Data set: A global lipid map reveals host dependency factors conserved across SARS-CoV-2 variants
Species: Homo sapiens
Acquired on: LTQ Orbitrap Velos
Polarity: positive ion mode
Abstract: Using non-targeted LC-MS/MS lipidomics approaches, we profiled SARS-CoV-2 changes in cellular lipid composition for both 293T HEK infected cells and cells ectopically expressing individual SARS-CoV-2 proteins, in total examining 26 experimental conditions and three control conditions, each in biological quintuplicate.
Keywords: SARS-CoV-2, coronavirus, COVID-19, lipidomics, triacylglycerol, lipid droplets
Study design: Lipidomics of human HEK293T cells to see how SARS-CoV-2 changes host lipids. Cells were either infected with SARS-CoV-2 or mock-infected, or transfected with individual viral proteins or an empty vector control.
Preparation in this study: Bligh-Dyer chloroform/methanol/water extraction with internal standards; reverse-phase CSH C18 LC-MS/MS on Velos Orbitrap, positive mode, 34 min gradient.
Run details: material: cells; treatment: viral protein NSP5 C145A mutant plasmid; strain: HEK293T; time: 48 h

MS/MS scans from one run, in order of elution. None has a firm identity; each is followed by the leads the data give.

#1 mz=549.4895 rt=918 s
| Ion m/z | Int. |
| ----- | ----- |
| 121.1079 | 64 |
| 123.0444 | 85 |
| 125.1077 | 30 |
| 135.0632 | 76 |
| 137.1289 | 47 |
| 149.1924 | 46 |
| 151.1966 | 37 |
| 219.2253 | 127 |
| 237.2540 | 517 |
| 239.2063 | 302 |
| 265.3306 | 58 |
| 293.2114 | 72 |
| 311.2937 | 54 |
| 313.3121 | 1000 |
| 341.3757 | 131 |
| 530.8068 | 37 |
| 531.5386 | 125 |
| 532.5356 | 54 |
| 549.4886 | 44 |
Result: Best ion formula, uncertain: C35H65O4+.

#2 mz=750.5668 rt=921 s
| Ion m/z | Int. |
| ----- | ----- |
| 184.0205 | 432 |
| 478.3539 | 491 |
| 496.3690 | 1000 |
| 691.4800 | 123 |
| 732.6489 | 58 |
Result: Best ion formula, uncertain: C40H81NO9P+. A better scan would help confirm this.

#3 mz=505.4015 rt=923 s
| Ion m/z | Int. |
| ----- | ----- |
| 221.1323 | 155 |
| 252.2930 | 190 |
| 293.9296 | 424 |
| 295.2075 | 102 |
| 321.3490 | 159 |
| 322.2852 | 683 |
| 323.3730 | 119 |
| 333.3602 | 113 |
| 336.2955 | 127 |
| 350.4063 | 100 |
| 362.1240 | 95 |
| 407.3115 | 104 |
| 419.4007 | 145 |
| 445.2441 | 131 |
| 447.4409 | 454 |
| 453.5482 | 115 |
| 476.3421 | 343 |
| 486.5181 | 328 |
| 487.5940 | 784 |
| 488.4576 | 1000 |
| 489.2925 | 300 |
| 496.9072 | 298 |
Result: Best ion formula, uncertain: C30H53N2O4+. A better scan would help confirm this. Some main peaks are unassigned, so the spectrum may be mixed.

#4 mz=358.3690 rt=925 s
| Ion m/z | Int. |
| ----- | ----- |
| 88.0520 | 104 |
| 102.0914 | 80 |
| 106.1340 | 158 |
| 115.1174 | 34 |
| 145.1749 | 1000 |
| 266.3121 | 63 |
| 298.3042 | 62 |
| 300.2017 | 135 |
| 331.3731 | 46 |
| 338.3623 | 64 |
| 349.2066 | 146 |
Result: Best ion formula, uncertain: C22H48NO2+. Some main peaks are unassigned, so the spectrum may be mixed.

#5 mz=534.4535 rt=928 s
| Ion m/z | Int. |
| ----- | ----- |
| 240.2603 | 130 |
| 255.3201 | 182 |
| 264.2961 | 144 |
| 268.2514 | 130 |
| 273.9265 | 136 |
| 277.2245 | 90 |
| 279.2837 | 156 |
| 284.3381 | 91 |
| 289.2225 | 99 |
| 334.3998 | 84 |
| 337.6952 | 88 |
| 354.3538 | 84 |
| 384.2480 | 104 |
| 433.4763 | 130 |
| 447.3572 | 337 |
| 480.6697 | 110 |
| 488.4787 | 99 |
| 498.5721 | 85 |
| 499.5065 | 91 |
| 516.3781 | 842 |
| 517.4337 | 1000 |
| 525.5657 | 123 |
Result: Best ion formula, uncertain: C33H60NO4+. Some main peaks are unassigned, so the spectrum may be mixed.

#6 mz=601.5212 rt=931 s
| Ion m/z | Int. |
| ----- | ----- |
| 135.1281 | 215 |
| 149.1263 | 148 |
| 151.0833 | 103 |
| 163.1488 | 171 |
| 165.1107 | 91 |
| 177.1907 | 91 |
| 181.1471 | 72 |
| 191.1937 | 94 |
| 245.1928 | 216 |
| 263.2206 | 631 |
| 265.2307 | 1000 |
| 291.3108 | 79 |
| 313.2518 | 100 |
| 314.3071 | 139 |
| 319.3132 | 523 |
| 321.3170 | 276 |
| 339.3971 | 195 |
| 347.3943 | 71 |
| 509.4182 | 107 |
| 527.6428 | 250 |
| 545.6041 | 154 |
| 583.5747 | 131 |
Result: Best ion formula, uncertain: C39H69O4+. A better scan would help confirm this. Some main peaks are unassigned, so the spectrum may be mixed.

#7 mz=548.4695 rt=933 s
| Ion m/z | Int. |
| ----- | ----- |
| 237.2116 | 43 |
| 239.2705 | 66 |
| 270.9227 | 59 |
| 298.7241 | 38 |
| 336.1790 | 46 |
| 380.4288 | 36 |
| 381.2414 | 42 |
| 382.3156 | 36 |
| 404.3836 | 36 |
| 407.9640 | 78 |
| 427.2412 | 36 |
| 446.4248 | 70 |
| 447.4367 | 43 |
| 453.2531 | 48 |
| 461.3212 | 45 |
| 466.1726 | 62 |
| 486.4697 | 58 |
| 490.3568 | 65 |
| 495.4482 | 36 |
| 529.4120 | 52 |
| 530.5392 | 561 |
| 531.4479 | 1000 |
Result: Best ion formula, uncertain: C34H62NO4+. A better scan would help confirm this.

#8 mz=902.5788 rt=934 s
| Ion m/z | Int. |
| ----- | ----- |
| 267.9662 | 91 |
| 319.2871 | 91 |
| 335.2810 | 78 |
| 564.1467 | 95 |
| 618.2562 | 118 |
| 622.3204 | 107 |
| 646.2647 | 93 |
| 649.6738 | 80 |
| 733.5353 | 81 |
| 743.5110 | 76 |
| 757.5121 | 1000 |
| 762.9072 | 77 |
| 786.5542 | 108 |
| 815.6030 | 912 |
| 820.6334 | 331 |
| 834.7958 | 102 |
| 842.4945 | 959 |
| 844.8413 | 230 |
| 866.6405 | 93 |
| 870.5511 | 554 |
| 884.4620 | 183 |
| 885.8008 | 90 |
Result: Best ion formula, uncertain: C47H85NO13P+. A better scan would help confirm this.

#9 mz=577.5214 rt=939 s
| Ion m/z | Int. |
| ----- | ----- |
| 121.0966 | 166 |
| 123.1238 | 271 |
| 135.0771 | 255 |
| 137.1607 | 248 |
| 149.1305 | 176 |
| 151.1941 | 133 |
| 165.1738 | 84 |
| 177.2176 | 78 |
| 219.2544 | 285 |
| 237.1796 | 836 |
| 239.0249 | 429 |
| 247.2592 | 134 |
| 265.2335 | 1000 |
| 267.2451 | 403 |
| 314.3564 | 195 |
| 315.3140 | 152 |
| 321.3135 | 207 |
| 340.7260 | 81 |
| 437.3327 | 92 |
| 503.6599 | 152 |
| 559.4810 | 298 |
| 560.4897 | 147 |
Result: The ion is C37H69O4+. A better scan would help confirm this. Some main peaks are unassigned, so the spectrum may be mixed.

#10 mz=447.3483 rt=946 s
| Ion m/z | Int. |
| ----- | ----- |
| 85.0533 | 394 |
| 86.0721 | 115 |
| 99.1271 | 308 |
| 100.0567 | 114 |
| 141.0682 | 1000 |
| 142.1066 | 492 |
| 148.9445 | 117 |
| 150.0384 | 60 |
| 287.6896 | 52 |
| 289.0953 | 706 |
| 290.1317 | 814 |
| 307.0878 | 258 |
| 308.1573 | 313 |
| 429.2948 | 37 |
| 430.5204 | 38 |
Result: Best ion formula, uncertain: C28H47O4+. A better scan would help confirm this. Some main peaks are unassigned, so the spectrum may be mixed.

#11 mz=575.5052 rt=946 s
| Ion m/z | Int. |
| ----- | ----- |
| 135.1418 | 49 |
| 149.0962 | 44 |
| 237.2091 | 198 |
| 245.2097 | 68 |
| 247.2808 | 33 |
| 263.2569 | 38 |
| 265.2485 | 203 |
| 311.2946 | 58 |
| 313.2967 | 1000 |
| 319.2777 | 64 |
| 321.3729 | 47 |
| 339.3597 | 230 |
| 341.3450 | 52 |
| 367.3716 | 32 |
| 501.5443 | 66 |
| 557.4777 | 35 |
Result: The ion is C37H67O4+. A better scan would help confirm this. Some main peaks are unassigned, so the spectrum may be mixed.

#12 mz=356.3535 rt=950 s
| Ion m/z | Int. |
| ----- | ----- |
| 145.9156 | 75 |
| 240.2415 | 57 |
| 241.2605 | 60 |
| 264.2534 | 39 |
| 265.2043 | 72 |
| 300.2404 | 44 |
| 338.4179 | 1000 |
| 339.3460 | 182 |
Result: Best ion formula, uncertain: C22H46NO2+. Some main peaks are unassigned, so the spectrum may be mixed.

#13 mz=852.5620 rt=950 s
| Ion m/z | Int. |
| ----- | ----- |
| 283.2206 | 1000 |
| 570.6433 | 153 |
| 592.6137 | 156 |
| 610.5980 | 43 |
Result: Best ion formula, uncertain: C43H83NO13P+.

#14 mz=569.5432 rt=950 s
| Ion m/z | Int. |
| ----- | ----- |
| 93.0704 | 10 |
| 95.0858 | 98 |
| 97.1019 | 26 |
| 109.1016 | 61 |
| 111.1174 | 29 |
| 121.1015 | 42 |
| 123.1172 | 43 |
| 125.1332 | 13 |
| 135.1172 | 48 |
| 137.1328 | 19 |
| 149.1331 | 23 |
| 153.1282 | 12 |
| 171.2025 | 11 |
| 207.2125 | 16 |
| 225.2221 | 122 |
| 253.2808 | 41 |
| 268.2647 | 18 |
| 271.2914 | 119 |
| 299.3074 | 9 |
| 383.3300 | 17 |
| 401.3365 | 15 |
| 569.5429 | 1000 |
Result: By mass alone: 153.1282 C10H17O+, 149.1331 C11H17+, 137.1328 C10H17+, 135.1172 C10H15+, 125.1332 C9H17+, 123.1172 C9H15+, 121.1015 C9H13+, 111.1174 C8H15+, 109.1016 C8H13+, 97.1019 C7H13+, 95.0858 C7H11+, 93.0704 C7H9+. No formula scored well. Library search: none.

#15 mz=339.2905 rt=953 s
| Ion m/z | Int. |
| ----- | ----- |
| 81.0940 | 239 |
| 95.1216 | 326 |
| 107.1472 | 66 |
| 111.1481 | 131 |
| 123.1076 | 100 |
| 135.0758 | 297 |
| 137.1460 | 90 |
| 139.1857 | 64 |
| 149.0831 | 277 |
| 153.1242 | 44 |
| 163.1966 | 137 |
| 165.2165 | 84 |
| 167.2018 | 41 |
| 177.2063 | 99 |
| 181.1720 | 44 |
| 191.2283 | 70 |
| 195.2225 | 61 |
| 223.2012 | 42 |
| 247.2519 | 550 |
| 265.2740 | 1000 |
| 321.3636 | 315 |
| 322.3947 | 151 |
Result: Best ion formula, uncertain: C21H39O3+. A better scan would help confirm this. Some main peaks are unassigned, so the spectrum may be mixed.

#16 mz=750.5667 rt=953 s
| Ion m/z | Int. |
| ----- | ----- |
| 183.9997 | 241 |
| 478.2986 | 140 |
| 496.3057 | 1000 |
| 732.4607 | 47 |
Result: Ion C40H81NO9P+, likely [M+H]+ of C40H80NO9P; structure open. Class: Glycerophospholipids. A better scan would help confirm this. Confidence 0.78.
Peaks: 496.3057 C23H47NO8P+

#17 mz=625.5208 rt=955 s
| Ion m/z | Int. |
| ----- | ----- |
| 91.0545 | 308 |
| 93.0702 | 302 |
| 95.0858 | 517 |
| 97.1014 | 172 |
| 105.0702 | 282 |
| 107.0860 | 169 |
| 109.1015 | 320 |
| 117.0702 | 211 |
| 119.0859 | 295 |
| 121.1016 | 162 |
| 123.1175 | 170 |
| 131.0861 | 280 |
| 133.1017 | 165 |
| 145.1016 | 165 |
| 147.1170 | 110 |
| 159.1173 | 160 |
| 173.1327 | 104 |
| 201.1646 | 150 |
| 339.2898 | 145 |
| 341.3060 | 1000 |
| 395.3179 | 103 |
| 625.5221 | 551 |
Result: Best ion formula, uncertain: C41H69O4+.
Peaks: 91.0545 C7H7+; 93.0702 C7H9+; 95.0858 C7H11+; 97.1014 C7H13+; 105.0702 C8H9+; 107.0860 C8H11+; 109.1015 C8H13+; 117.0702 C9H9+; 119.0859 C9H11+; 121.1016 C9H13+; 123.1175 C9H15+; 131.0861 C10H11+; 133.1017 C10H13+; 145.1016 C11H13+; 147.1170 C11H15+; 159.1173 C12H15+; 173.1327 C13H17+; 201.1646 C15H21+; 339.2898 C21H39O3+; 341.3060 C21H41O3+; 395.3179 C24H43O4+; 625.5221 precursor

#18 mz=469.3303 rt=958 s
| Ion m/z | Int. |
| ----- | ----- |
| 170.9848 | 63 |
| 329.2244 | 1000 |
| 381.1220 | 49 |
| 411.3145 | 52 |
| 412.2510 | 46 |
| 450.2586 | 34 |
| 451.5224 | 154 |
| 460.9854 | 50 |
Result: Best ion formula, uncertain: C28H46NaO4+. This ion alone may not settle the call.

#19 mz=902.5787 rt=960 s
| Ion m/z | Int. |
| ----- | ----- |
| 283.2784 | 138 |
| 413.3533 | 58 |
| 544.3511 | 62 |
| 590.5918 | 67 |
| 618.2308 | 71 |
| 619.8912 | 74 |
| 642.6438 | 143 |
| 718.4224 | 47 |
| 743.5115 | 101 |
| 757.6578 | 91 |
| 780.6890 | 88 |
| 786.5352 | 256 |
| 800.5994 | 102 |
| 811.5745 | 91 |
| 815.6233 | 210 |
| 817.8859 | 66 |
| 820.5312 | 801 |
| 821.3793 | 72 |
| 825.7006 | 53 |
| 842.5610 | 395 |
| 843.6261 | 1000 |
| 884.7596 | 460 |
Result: Best ion formula, uncertain: C47H85NO13P+. A better scan would help confirm this.

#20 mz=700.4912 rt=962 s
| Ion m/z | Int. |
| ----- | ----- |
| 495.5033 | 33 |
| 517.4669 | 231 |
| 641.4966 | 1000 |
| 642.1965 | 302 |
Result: Best ion formula, uncertain: C36H72NNaO8P+.

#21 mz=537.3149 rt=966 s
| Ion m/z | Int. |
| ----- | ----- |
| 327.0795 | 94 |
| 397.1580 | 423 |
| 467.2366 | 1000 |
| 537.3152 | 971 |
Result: Best ion formula, uncertain: C33H46O4P+. Class: Organic phosphoric acids and derivatives. Confidence 0.81.
Ranked candidates for C33H45O4P [M+H]+: tris[4-(2-methylbutan-2-yl)phenyl] phosphate, CCC(C)(C)c1ccc(OP(=O)(Oc2ccc(C(C)(C)CC)cc2)Oc2ccc(C(C)(C)CC)cc2)cc1, p=0.36; tris[2-(2-methylbutan-2-yl)phenyl] phosphate, CCC(C)(C)c1ccccc1OP(=O)(Oc1ccccc1C(C)(C)CC)Oc1ccccc1C(C)(C)CC, p=0.10; tris(2-pentylphenyl) phosphate, CCCCCc1ccccc1OP(=O)(Oc1ccccc1CCCCC)Oc1ccccc1CCCCC, p=0.04; tris(4-pentylphenyl) phosphate, CCCCCc1ccc(OP(=O)(Oc2ccc(CCCCC)cc2)Oc2ccc(CCCCC)cc2)cc1, p=0.04; other, p=0.46
Peaks: 327.0795 C18H16O4P+; 397.1580 C23H26O4P+; 467.2366 C28H36O4P+; 537.3152 precursor

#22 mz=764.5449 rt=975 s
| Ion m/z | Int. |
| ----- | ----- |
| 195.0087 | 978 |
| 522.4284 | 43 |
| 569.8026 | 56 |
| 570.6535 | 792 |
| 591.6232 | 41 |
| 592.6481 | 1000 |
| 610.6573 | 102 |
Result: Best ion formula, uncertain: C40H79NO10P+. A better scan would help confirm this. Some main peaks are unassigned, so the spectrum may be mixed.
